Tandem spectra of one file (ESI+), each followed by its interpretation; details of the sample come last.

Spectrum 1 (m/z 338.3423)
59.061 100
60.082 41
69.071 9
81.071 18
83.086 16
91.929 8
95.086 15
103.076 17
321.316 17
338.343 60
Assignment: Likely formula C22H43NO ([M+H]+, ion C22H44NO+). Elutes at 18.8 min.

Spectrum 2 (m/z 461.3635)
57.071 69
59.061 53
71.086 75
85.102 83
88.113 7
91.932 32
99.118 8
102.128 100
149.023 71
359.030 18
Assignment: Likely formula C29H48O4 ([M+H]+, ion C29H49O4+). Elutes at 18.8 min.
Peaks:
  57.071 C4H9+
  71.086 C5H11+
  85.102 C6H13+
  99.118 C7H15+
  149.023 C8H5O3+

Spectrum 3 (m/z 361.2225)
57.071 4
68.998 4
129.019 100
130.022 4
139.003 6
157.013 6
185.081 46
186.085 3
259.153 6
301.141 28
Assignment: Likely Tributyl citrate, CCCCOC(=O)CC(O)(CC(=O)OCCCC)C(=O)OCCCC or a close isomer (C18H32O7, [M+H]+). Class: Carboxylic acids and derivatives. Elutes at 18.9 min.
Ranked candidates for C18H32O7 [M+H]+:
  Tributyl citrate, CCCCOC(=O)CC(O)(CC(=O)OCCCC)C(=O)OCCCC 0.40
  tris(2-methylpropyl) 2-hydroxypropane-1,2,3-tricarboxylate, CC(C)COC(=O)CC(O)(CC(=O)OCC(C)C)C(=O)OCC(C)C 0.05
  other 0.55
Peaks:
  57.071 C4H9+
  129.019 C5H5O4+
  157.013 C6H5O5+
  185.081 C9H13O4+
  259.153 C13H23O5+

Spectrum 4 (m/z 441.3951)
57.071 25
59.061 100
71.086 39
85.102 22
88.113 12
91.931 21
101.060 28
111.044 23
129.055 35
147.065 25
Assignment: Likely formula C27H52O4 ([M+H]+, ion C27H53O4+). Class: Fatty Acyls. Elutes at 18.9 min.
Ranked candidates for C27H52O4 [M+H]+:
  CCCCCCCCCCCCCOC(=O)CCCCC(=O)OCCCCCCCC (in silico) 0.14
  other 0.86
Peaks:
  57.071 C4H9+
  71.086 C5H11+
  85.102 C6H13+
  101.060 C5H9O2+
  111.044 C6H7O2+
  129.055 C6H9O3+
  147.065 C6H11O4+

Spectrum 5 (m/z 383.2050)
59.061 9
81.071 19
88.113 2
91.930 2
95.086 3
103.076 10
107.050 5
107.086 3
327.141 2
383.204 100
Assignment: Likely Tributyl citrate, CCCCOC(=O)CC(O)(CC(=O)OCCCC)C(=O)OCCCC (C18H32O7, [M+Na]+). This scan alone may not settle the call. Elutes at 19.0 min.
Ranked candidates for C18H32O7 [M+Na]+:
  Tributyl citrate, CCCCOC(=O)CC(O)(CC(=O)OCCCC)C(=O)OCCCC 0.74
  other 0.26
Peaks:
  81.071 C6H9+
  95.086 C7H11+
  103.076 C5H11O2+ (*C(=O)OCCCC)
  107.050 C7H7O+
  107.086 C8H11+
  327.141 C14H24NaO7+
  383.204 precursor

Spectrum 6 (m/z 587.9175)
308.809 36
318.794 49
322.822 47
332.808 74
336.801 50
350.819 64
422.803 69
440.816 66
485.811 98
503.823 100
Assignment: Likely inorganic or metal-containing ion. Elutes at 19.0 min.

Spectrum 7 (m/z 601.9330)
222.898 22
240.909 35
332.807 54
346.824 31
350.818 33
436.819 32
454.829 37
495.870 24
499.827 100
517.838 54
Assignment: Likely inorganic or metal-containing ion. Elutes at 19.0 min.

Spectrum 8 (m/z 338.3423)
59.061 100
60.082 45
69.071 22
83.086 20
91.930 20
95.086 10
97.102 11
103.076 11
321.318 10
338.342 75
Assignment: Likely formula C22H43NO ([M+H]+, ion C22H44NO+). Elutes at 19.0 min.

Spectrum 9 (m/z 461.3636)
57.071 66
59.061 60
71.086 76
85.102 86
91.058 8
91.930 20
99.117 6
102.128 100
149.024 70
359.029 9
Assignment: Likely formula C29H48O4 ([M+H]+, ion C29H49O4+). Elutes at 19.0 min.
Peaks:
  57.071 C4H9+
  71.086 C5H11+
  85.102 C6H13+
  99.117 C7H15+
  149.024 C8H5O3+

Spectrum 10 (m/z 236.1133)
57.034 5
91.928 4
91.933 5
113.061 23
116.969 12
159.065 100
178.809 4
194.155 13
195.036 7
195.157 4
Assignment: Tentatively triacetin, CC(=O)OCC(COC(C)=O)OC(C)=O (C9H14O6, [M+NH4]+). Elutes at 19.0 min.
Ranked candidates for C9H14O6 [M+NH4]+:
  triacetin, CC(=O)OCC(COC(C)=O)OC(C)=O 0.53
  1,1-diacetyloxypropan-2-yl acetate, CC(=O)OC(C)C(OC(C)=O)OC(C)=O 0.04
  other 0.43
Peaks:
  57.034 C3H5O+
  113.061 C6H9O2+
  159.065 C7H11O4+

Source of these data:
Organism or sample type: Homo sapiens
Instrument: Q-Exactive
Preparation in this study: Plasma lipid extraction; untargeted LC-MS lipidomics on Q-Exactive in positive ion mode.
Method: positive mode LC-MS, Q-Exactive
Clinical group: early-stage lung cancer
Material: plasma
Project: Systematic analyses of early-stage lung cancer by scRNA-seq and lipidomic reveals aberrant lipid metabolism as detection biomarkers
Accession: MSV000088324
